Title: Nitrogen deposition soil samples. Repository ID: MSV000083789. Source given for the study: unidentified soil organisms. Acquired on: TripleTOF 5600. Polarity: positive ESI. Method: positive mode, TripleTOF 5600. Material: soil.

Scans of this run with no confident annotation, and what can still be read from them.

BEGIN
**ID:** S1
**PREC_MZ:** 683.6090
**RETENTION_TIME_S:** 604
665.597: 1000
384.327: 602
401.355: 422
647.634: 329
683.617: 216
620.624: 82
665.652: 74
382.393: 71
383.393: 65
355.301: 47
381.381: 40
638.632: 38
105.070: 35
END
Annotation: Ion formula probably C44H79N2O3+. This ion alone may not settle the call. Estimated probability 0.59.
Peak formulas, by exact mass: 683.617: precursor | 665.597: C44H77N2O2+ (loss of H2O) | 401.355: C26H45N2O+ | 384.327: C26H42NO+ | 381.381: C24H49N2O+ | 355.301: C25H39O+

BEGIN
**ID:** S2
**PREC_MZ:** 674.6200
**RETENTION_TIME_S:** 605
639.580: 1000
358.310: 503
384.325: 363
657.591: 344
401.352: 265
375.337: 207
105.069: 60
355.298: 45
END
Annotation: Ion formula probably C42H80N3O3+. This ion alone may not settle the call. Estimated probability 0.75.
Peak formulas, by exact mass: 657.591: C42H77N2O3+ (loss of NH3) | 639.580: C42H75N2O2+ (loss of H2O + NH3) | 401.352: C26H45N2O+ | 384.325: C21H42N3O3+ | 375.337: C24H43N2O+ | 105.069: C8H9+

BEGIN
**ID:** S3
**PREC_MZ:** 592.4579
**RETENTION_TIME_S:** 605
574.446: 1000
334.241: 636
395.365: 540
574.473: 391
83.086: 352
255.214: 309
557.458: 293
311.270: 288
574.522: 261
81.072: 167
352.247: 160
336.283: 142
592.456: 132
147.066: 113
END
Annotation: Ion formula probably C35H62NO6+. A better scan would help confirm this. Estimated probability 0.83.
Peak formulas, by exact mass: 592.456: precursor | 574.446: C35H60NO5+ (loss of H2O) | 395.365: C29H47+ | 352.247: C20H34NO4+ | 334.241: C20H32NO3+ | 147.066: C6H11O4+ | 83.086: C6H11+

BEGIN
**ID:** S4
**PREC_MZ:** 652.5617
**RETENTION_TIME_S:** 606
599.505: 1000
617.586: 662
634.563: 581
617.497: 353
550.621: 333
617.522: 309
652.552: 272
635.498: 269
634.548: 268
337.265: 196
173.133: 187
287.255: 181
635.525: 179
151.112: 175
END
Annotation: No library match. Formula: undetermined. Losses from the precursor: H2O to 634.548, H2O + NH3 to 617.522.

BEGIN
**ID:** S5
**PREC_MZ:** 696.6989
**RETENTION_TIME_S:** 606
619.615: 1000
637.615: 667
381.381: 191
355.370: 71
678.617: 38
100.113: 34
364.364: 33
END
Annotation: Likely inorganic or metal-containing ion. Estimated probability 0.80.

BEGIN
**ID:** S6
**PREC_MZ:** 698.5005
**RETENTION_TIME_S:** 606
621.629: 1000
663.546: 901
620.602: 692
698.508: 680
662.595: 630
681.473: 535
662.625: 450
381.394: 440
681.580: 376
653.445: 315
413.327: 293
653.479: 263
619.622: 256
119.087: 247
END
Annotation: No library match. Formula: undetermined. Losses from the precursor: NH3 to 681.473, CH3NO to 653.479, C2H7N to 653.445.

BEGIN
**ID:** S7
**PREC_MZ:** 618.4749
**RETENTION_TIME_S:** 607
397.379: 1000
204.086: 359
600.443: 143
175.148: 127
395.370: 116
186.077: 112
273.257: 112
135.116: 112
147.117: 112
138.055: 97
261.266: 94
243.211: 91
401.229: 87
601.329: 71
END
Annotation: Ion formula probably C37H64NO6+. Estimated probability 0.57.
Peak formulas, by exact mass: 395.370: C29H47+ | 273.257: C20H33+ | 243.211: C18H27+ | 204.086: C8H14NO5+ | 186.077: C8H12NO4+ | 175.148: C13H19+ | 147.117: C11H15+ | 138.055: C7H8NO2+ | 135.116: C10H15+

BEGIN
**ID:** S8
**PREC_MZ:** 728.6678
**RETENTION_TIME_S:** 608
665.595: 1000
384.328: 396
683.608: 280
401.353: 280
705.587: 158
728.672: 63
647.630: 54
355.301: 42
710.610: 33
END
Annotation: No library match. Candidate ion formulas, none certain: C46H86N3O3+ (74% of fragment height). Losses from the precursor: C2H7N to 683.608.

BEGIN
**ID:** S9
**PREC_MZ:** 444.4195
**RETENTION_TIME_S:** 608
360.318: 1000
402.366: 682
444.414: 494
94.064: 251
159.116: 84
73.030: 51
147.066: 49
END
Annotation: The ion is C30H54NO+. A better scan would help confirm this. Much of the strong signal is not assigned to this ion.

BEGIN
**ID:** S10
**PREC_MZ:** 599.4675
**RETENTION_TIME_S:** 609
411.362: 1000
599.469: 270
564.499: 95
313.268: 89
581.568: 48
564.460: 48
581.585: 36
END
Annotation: Ion formula probably C38H63O5+. Estimated probability 0.51.
Peak formulas, by exact mass: 599.469: precursor | 411.362: C29H47O+
Possible structures for C38H62O5 [M+H]+ (probability): CC1CCC2(C(=O)OC(C)(C)C(=O)OC(C)(C)C)CCC3(C)C(=CCC4C5(C)CCC(O)C(C)(C)C5CCC43C)C2C1C (34%) | something else (66%)

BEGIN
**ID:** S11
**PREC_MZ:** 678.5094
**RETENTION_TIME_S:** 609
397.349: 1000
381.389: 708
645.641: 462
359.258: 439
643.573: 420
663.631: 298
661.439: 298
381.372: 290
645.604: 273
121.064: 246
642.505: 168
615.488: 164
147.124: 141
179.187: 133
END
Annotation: Ion formula probably C43H68NO5+. A better scan would help confirm this.

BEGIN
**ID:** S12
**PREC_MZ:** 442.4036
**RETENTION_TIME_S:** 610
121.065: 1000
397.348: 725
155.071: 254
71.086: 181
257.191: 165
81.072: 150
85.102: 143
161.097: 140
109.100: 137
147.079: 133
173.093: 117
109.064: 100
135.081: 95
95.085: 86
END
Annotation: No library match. Candidate ion formulas, none certain: C30H52NO+ (60% of fragment height). If right, neutral C30H51NO, [M+H]+. If C30H52NO+: fragment formulas: 397.348 C28H45O+, 257.191 C18H25O+, 161.097 C11H13O+, 147.079 C10H11O+, 135.081 C9H11O+, 121.065 C8H9O+, 109.064 C7H9O+, 95.085 C7H11+, 85.102 C6H13+, 71.086 C5H11+. Losses from the precursor: C2H7N to 397.348.

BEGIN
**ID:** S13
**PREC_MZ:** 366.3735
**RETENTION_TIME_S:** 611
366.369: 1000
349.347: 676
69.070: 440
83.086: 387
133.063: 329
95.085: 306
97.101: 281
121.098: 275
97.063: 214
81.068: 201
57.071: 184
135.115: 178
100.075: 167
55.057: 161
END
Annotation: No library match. Candidate ion formulas, none certain: C24H48NO+ (54% of fragment height). If right, neutral C24H47NO, [M+H]+. If C24H48NO+: fragment formulas: 349.347 C24H45O+, 100.075 C5H10NO+, 97.101 C7H13+, 95.085 C7H11+, 83.086 C6H11+, 69.070 C5H9+, 57.071 C4H9+. Losses from the precursor: NH3 to 349.347.

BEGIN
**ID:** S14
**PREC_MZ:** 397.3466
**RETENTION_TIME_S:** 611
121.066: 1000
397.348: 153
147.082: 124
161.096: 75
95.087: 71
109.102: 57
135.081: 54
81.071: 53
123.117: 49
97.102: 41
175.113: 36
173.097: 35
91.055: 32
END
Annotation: Ion C28H45O+, likely [M+H]+ of C28H44O; structure open. Estimated probability 0.75.
Peak formulas, by exact mass: 397.348: precursor | 161.096: C11H13O+ | 147.082: C10H11O+ | 135.081: C9H11O+ | 123.117: C9H15+ | 121.066: C8H9O+ | 109.102: C8H13+ | 97.102: C7H13+ | 95.087: C7H11+ | 81.071: C6H9+
Possible structures for C28H44O [M+H]+ (probability): CC(C)C(C)CCC(C)C1CCC2C3CCC4=CC(=O)C=CC4(C)C3CCC12C (in silico) (10%) | CCC(CCC(C)C1CCC2C1CCC1C2CCC2=CC(=O)C=CC21C)C(C)C (6%) | something else (84%)

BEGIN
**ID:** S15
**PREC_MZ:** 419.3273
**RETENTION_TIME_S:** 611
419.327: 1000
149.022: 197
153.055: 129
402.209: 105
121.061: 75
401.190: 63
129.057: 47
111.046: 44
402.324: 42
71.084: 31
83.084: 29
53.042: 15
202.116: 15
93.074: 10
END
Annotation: Ion formula probably C28H44NaO+. This ion alone may not settle the call.

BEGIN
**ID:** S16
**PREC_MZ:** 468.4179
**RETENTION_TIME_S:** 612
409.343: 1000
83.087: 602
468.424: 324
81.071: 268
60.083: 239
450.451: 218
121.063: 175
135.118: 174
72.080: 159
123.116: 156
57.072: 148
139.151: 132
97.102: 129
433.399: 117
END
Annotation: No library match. Candidate ion formulas, none certain: C27H54N3O3+ (73% of fragment height). Losses from the precursor: C3H9N to 409.343. Small ions: 135.118 C10H15+, 97.102 C7H13+, 83.087 C6H11+, 81.071 C6H9+, 72.080 C4H10N+.

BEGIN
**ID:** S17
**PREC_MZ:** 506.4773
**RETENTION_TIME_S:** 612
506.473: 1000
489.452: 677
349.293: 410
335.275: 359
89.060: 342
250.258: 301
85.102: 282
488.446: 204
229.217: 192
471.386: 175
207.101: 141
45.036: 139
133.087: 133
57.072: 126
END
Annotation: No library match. Formula: undetermined. Losses from the precursor: NH3 to 489.452. Small ions: 89.060 C4H9O2+, 85.102 C6H13+. Often a marker: 89.060 (polyethylene glycol unit); isomers are possible.

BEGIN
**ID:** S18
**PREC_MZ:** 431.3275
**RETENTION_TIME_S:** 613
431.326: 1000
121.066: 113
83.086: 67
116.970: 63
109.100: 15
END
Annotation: Tentatively CCC(C=CC(C)C1CCC2C3CCC4=CC(=O)C=CC4(C)C3CCC12C)C(C)C (C29H44O, [M+Na]+). Class: Steroids and steroid derivatives. This ion alone may not settle the call. Estimated probability 0.54.
Peak formulas, by exact mass: 431.326: precursor | 121.066: C8H9O+ | 83.086: C6H11+

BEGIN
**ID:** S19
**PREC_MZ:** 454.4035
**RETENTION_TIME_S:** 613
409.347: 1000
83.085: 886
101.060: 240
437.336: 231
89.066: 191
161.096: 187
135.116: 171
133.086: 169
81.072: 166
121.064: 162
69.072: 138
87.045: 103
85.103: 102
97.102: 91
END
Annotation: Ion formula probably C31H52NO+. Estimated probability 0.65.
Peak formulas, by exact mass: 409.347: C29H45O+ (loss of C2H7N) | 161.096: C11H13O+ | 135.116: C10H15+ | 121.064: C8H9O+ | 97.102: C7H13+ | 83.085: C6H11+

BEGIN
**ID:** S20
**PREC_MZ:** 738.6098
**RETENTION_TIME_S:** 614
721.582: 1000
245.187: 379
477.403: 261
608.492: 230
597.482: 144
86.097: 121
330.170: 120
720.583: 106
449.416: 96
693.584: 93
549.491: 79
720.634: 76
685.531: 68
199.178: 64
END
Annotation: Ion C41H80N5O6+, likely [M+NH4]+ of C41H76N4O6; structure open. Estimated probability 0.72.
Peak formulas, by exact mass: 721.582: C41H77N4O6+ (loss of NH3) | 608.492: C36H66NO6+ | 597.482: C34H65N2O6+ | 245.187: C12H25N2O3+ | 86.097: C5H12N+
Possible structures for C41H76N4O6 [M+NH4]+ (probability): CC(C)CCCCCCCCCCCC1CC(=O)NC(CC(C)C)C(=O)NC(CC(C)C)C(=O)NC(CC(C)C)C(=O)NC(CC(C)C)C(=O)O1 (in silico) (7%) | CCCCCCCCCCCCCCC1CC(=O)NC(CC(C)C)C(=O)NC(CC(C)C)C(=O)NC(CC(C)C)C(=O)NC(CC(C)C)C(=O)O1 (in silico) (7%) | something else (86%)

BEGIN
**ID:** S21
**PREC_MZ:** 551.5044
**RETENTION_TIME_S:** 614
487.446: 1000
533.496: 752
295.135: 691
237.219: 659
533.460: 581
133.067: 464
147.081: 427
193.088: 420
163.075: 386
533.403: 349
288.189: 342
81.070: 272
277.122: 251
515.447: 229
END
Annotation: Ion formula probably C35H67O4+.

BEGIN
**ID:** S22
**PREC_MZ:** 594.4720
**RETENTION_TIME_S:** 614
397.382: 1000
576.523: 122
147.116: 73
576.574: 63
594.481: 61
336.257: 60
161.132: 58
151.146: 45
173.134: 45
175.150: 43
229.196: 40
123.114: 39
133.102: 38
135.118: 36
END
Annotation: Ion C35H64NO6+, likely [M+NH4]+ of C35H60O6; structure open. Estimated probability 0.90.
Peak formulas, by exact mass: 594.481: precursor | 397.382: C29H49+ | 336.257: C20H34NO3+ | 175.150: C13H19+ | 173.134: C13H17+ | 161.132: C12H17+ | 147.116: C11H15+
Possible structures for C35H60O6 [M+NH4]+ (probability): Daucosterol, CCC(CCC(C)C1CCC2C3CC=C4CC(OC5OC(CO)C(O)C(O)C5O)CCC4(C)C3CCC12C)C(C)C (35%) | CCC(CCC(C)C1CCC2C3CC=C4C(OC5OC(CO)C(O)C(O)C5O)CCCC4(C)C3CCC12C)C(C)C (3%) | something else (62%)

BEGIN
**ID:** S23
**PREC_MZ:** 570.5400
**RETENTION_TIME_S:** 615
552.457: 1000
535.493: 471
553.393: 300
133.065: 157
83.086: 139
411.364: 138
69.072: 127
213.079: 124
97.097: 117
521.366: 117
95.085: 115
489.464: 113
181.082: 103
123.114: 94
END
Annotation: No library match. Formula: undetermined. Small ions: 83.086 C6H11+, 69.072 C5H9+.

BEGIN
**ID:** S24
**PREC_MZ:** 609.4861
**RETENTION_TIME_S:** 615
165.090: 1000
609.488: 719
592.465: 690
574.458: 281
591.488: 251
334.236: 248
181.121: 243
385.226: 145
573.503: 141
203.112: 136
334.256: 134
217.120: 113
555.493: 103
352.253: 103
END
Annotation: Ion formula probably C40H65O4+. A better scan would help confirm this.

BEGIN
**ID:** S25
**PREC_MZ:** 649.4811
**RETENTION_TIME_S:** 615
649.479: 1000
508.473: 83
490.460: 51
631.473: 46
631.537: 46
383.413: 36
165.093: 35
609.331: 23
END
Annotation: The ion is C40H66NaO5+. This ion alone may not settle the call.

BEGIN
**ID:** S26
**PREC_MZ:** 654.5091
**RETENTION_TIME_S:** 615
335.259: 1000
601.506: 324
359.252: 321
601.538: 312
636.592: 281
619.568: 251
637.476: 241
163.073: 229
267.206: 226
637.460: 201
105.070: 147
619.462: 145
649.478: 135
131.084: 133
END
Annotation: The ion is C41H68NO5+.

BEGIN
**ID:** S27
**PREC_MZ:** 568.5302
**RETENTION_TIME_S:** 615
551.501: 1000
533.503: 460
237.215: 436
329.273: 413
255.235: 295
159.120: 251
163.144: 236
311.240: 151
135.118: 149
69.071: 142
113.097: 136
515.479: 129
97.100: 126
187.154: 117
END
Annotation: Ion C35H70NO4+, likely [M+NH4]+ of C35H66O4; structure open.

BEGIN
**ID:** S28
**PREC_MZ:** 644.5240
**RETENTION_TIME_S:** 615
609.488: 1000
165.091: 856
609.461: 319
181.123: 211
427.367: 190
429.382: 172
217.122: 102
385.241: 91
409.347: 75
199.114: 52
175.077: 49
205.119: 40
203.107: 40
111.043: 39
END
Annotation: Ion C40H70NO5+, likely [M+NH4]+ of C40H66O5; structure open. Class: Prenol lipids. Estimated probability 0.84.
Peak formulas, by exact mass: 609.488: C40H65O4+ (loss of H2O + NH3) | 409.347: C29H45O+ | 217.122: C14H17O2+ | 199.114: C14H15O+ | 181.123: C11H17O2+ | 175.077: C11H11O2+ | 165.091: C10H13O2+

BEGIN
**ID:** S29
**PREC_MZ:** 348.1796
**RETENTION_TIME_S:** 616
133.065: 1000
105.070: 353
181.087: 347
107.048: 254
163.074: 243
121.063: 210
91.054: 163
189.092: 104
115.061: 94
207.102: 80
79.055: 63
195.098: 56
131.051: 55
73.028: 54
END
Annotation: Ion C19H26NO5+, likely [M+NH4]+ of C19H22O5; structure open. Estimated probability 0.73.
Peak formulas, by exact mass: 207.102: C12H15O3+ | 189.092: C12H13O2+ | 181.087: C10H13O3+ | 163.074: C10H11O2+ | 133.065: C9H9O+ | 131.051: C9H7O+ | 105.070: C8H9+ | 91.054: C7H7+ | 79.055: C6H7+ | 73.028: C3H5O2+
Possible structures for C19H22O5 [M+NH4]+ (probability): OCC(O)COc1ccc(Cc2ccc(OCC3CO3)cc2)cc1 (13%) | OCC(O)COc1ccccc1Cc1ccccc1OCC1CO1 (6%) | OCC(O)COc1ccccc1Cc1ccc(OCC2CO2)cc1 (5%) | something else (76%)
